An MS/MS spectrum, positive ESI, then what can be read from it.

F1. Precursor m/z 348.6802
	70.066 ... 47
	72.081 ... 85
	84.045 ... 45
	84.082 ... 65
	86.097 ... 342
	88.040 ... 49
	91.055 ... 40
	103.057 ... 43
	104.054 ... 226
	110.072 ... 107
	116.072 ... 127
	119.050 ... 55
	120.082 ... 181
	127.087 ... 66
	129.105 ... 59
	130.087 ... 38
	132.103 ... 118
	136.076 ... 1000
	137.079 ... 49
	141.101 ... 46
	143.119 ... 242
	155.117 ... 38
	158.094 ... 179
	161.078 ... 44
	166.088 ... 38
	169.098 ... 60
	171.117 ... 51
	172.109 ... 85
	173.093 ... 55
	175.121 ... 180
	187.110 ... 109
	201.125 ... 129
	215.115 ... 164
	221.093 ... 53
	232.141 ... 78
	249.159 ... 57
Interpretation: Fragments with one fitting formula: 132.103 C6H14NO2+, 120.082 C8H10N+, 116.072 C5H10NO2+, 86.097 C5H12N+, 84.082 C5H10N+, 72.081 C4H10N+. Possible markers: 120.082 (phenylalanine immonium), 86.097 (leucine or isoleucine immonium). No formula scored well. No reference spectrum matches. Elutes at 189 s.

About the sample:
Organism or sample type: Mus musculus
Mass spectrometer: maXis
Study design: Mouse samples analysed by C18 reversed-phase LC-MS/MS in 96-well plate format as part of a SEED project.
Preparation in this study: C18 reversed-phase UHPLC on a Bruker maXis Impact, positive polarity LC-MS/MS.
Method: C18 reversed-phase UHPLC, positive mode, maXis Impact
Study: SEED - select analysis files
